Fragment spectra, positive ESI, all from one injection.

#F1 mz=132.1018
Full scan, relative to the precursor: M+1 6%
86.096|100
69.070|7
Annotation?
Tentatively Isoleucine, CCC(C)C(N)C(=O)O or a related isomer (C6H13NO2, [M+H]+). Confidence 0.53. tR 8.9 min. Collision energy 40.
Candidates for C6H13NO2 [M+H]+, with the chance of each: Isoleucine, CCC(C)C(N)C(=O)O (0.32); Leucine, CC(C)CC(N)C(=O)O (0.09); Norleucine, CCCCC(N)C(=O)O (0.03); none of these (0.56)
Annotated peaks: 69.070 C5H9+; 86.096 C5H12N+

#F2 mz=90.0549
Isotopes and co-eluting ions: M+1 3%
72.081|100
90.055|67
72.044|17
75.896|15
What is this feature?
Ion C3H8NO2+, likely [M+H]+ of C3H7NO2; structure open. tR 8.9 min. Collision energy 40.

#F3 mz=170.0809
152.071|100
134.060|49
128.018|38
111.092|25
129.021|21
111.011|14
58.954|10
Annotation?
[M+H]+ of C8H11NO3; best candidate, uncertain: pyridoxine, Cc1ncc(CO)c(CO)c1O. This scan alone may not settle the call. Confidence 0.59. tR 8.9 min. Collision energy 40.
Candidates for C8H11NO3 [M+H]+, with the chance of each: pyridoxine, Cc1ncc(CO)c(CO)c1O (0.59); none of these (0.41)
Annotated peaks: 134.060 C8H8NO+; 152.071 C8H10NO2+

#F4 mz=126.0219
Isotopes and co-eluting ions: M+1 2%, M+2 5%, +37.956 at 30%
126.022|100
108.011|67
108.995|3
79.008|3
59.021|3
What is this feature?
[M+H]+ of C2H7NO3S; best candidate, uncertain: Taurine, NCCS(=O)(=O)O. Class: Organic sulfonic acids and derivatives. Confidence 0.66. tR 8.9 min. Collision energy 40.
Candidates for C2H7NO3S [M+H]+, with the chance of each: Taurine, NCCS(=O)(=O)O (0.66); none of these (0.34)
Annotated peaks: 108.011 C2H6NO2S+; 108.995 C2H5O3S+; 126.022 C2H8NO3S+ precursor

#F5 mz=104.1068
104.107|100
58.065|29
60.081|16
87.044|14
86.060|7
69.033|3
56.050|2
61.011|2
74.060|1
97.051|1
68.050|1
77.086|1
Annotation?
Likely Choline, C[N+](C)(C)CCO or a close isomer (C5H14NO, [M]+). Class: Organonitrogen compounds. Confidence 0.80. The spectrum may be mixed. tR 8.9 min. Collision energy 40.
Candidates for C5H14NO [M]+, with the chance of each: Choline, C[N+](C)(C)CCO (0.47); none of these (0.53)
Annotated peaks: 56.050 C3H6N+; 58.065 C3H8N+; 60.081 C3H10N+; 74.060 C3H8NO+; 104.107 C5H14NO+ precursor

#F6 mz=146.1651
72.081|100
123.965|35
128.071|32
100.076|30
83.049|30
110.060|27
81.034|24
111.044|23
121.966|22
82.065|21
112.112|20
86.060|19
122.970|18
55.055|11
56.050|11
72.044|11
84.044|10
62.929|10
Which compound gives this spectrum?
Best ion formula, uncertain: C7H20N3+. This scan alone may not settle the call. Much of the strong signal is not assigned to this ion. The spectrum may be mixed. tR 8.9 min. Collision energy 40.

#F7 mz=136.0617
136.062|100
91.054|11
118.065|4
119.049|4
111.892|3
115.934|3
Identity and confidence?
Best ion formula, uncertain: C5H6N5+. tR 9.0 min. Collision energy 40.

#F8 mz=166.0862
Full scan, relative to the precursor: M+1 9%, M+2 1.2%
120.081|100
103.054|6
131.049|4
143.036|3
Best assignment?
Likely Phenylalanine, NC(Cc1ccccc1)C(=O)O (C9H11NO2, [M+H]+). Class: Carboxylic acids and derivatives. Confidence 0.79. tR 9.0 min. Collision energy 40.
Candidates for C9H11NO2 [M+H]+, with the chance of each: Phenylalanine, NC(Cc1ccccc1)C(=O)O (0.79); none of these (0.21)
Annotated peaks: 103.054 C8H7+; 120.081 C8H10N+ phenylalanine immonium

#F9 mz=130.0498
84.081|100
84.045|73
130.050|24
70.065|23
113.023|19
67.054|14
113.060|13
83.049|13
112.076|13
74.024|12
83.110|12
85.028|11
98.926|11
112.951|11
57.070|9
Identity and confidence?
Ion C5H8NO3+, likely [M+H]+ of C5H7NO3; structure open. The spectrum may be mixed. tR 9.0 min. Collision energy 40.

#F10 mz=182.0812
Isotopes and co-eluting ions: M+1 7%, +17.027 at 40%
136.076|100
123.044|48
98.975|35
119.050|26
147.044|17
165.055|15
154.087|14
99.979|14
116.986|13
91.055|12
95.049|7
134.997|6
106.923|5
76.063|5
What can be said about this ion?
[M+H]+ of C9H11NO3; best candidate, uncertain: Tyrosine, NC(Cc1ccc(O)cc1)C(=O)O. Class: Carboxylic acids and derivatives. Confidence 0.58. tR 9.1 min. Collision energy 40.
Candidates for C9H11NO3 [M+H]+, with the chance of each: Tyrosine, NC(Cc1ccc(O)cc1)C(=O)O (0.58); none of these (0.42)
Annotated peaks: 91.055 C7H7+; 95.049 C6H7O+; 119.050 C8H7O+; 123.044 C7H7O2+; 136.076 C8H10NO+; 147.044 C9H7O2+; 154.087 C8H12NO2+; 165.055 C9H9O3+

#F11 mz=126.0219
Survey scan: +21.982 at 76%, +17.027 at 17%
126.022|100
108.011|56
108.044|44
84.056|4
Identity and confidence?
Likely Taurine, NCCS(=O)(=O)O (C2H7NO3S, [M+H]+). Class: Organic sulfonic acids and derivatives. Confidence 0.76. tR 9.1 min. Collision energy 40.
Candidates for C2H7NO3S [M+H]+, with the chance of each: Taurine, NCCS(=O)(=O)O (0.76); none of these (0.24)
Annotated peaks: 108.011 C2H6NO2S+; 126.022 C2H8NO3S+ precursor

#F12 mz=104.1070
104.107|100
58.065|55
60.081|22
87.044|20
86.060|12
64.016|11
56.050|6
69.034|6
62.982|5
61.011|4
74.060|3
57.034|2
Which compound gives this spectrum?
[M]+ of C5H14NO; best candidate, uncertain: Choline, C[N+](C)(C)CCO. Class: Organonitrogen compounds. Confidence 0.62. The spectrum may be mixed. tR 9.1 min. Collision energy 40.
Candidates for C5H14NO [M]+, with the chance of each: Choline, C[N+](C)(C)CCO (0.62); none of these (0.38)
Annotated peaks: 56.050 C3H6N+; 57.034 C3H5O+; 58.065 C3H8N+; 60.081 C3H10N+; 74.060 C3H8NO+; 104.107 C5H14NO+ precursor

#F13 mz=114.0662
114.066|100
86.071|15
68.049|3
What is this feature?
The ion is C4H8N3O+. This scan alone may not settle the call. Confidence 0.98. tR 9.2 min. Collision energy 40.
Candidates, with the chance of each: Creatine, CN(CC(=O)O)C(=N)N as [M+H-H2O]+ (0.29); Creatinine, CN1CC(=O)NC1=N as [M+H]+ (0.10); none of these (0.61)
Annotated peaks: 86.071 C3H8N3+; 114.066 C4H8N3O+ precursor

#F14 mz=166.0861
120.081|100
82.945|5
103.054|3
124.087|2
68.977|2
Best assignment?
Ion C9H12NO2+, likely [M+H]+ of C9H11NO2; structure open. Confidence 0.87. The spectrum may be mixed. tR 9.2 min. Collision energy 40.
Candidates for C9H11NO2 [M+H]+, with the chance of each: Phenylalanine, NC(Cc1ccccc1)C(=O)O (0.36); none of these (0.64)
Annotated peaks: 120.081 C8H10N+

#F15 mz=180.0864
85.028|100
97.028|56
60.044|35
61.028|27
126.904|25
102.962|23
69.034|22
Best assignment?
[M+H]+ of C6H13NO5; best candidate, uncertain: 2-amino-3,4,5,6-tetrahydroxyhexanal, NC(C=O)C(O)C(O)C(O)CO. Confidence 0.52. tR 9.2 min. Collision energy 40.
Candidates for C6H13NO5 [M+H]+, with the chance of each: 2-amino-3,4,5,6-tetrahydroxyhexanal, NC(C=O)C(O)C(O)C(O)CO (0.52); 2-amino-6-(hydroxymethyl)oxane-3,4,5-triol, NC1OC(CO)C(O)C(O)C1O (0.10); 6-(aminomethyl)oxane-2,3,4,5-tetrol, NCC1OC(O)C(O)C(O)C1O (0.04); none of these (0.34)
Annotated peaks: 60.044 C2H6NO+; 61.028 C2H5O2+; 69.034 C4H5O+; 85.028 C4H5O2+; 97.028 C5H5O2+

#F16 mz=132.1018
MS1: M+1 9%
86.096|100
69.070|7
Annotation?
Tentatively Isoleucine, CCC(C)C(N)C(=O)O or a related isomer (C6H13NO2, [M+H]+). Class: Carboxylic acids and derivatives. Confidence 0.53. tR 9.3 min. Collision energy 40.
Candidates for C6H13NO2 [M+H]+, with the chance of each: Isoleucine, CCC(C)C(N)C(=O)O (0.32); Leucine, CC(C)CC(N)C(=O)O (0.09); Norleucine, CCCCC(N)C(=O)O (0.03); none of these (0.56)
Annotated peaks: 69.070 C5H9+; 86.096 C5H12N+

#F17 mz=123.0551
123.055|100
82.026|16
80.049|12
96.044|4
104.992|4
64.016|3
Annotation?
The ion is C6H7N2O+. The spectrum may be mixed. tR 9.4 min. Collision energy 40.

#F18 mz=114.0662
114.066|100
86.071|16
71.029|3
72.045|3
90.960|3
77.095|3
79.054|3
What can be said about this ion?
Ion C4H8N3O+, likely [M+H]+ of C4H7N3O; structure open. This scan alone may not settle the call. Confidence 0.79. tR 9.4 min. Collision energy 40.
Candidates for C4H7N3O [M+H]+, with the chance of each: Creatinine, Cn1cc(O)nc1N (0.31); none of these (0.69)
Annotated peaks: 72.045 C3H6NO+; 86.071 C3H8N3+; 114.066 C4H8N3O+ precursor

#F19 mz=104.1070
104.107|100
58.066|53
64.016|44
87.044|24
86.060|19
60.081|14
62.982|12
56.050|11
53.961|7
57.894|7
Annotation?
[M]+ of C5H14NO; best candidate, uncertain: Choline, C[N+](C)(C)CCO. The spectrum may be mixed. tR 9.4 min. Collision energy 40.

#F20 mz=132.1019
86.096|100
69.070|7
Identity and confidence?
Tentatively Isoleucine, CCC(C)C(N)C(=O)O or a related isomer (C6H13NO2, [M+H]+). Class: Carboxylic acids and derivatives. Confidence 0.53. tR 9.5 min. Collision energy 40.
Candidates for C6H13NO2 [M+H]+, with the chance of each: Isoleucine, CCC(C)C(N)C(=O)O (0.32); Leucine, CC(C)CC(N)C(=O)O (0.09); Norleucine, CCCCC(N)C(=O)O (0.03); none of these (0.56)
Annotated peaks: 69.070 C5H9+; 86.096 C5H12N+

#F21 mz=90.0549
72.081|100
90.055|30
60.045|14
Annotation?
Ion C3H8NO2+, likely [M+H]+ of C3H7NO2; structure open. tR 9.5 min. Collision energy 40.

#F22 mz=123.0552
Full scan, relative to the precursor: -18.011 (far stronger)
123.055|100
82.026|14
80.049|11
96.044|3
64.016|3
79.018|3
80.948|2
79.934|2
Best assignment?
The ion is C6H7N2O+. tR 9.6 min. Collision energy 40.

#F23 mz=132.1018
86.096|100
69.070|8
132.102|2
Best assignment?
Tentatively Leucine, CC(C)CC(N)C(=O)O or a related isomer (C6H13NO2, [M+H]+). Class: Carboxylic acids and derivatives. Confidence 0.55. tR 9.6 min. Collision energy 40.
Candidates for C6H13NO2 [M+H]+, with the chance of each: Leucine, CC(C)CC(N)C(=O)O (0.27); Isoleucine, CCC(C)C(N)C(=O)O (0.10); none of these (0.63)
Annotated peaks: 69.070 C5H9+; 86.096 C5H12N+; 132.102 C6H14NO2+ precursor

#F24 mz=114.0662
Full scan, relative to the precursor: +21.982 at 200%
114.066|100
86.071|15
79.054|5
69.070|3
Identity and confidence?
Ion C4H8N3O+, likely [M+H]+ of C4H7N3O; structure open. Confidence 0.87. tR 9.8 min. Collision energy 40.
Candidates for C4H7N3O [M+H]+, with the chance of each: Creatinine, CN1CC(=O)NC1=N (0.30); none of these (0.70)
Annotated peaks: 86.071 C3H8N3+; 114.066 C4H8N3O+ precursor

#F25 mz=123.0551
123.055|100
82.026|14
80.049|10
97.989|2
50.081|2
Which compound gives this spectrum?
Best ion formula, uncertain: C6H7N2O+. The spectrum may be mixed. tR 9.9 min. Collision energy 40.

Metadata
Organism: Mus musculus
MS platform: Thermo Q Exactive Plus Orbitrap
Treatment: untreated
Genotype: ApoE knockout
Material: bone marrow-derived macrophages
This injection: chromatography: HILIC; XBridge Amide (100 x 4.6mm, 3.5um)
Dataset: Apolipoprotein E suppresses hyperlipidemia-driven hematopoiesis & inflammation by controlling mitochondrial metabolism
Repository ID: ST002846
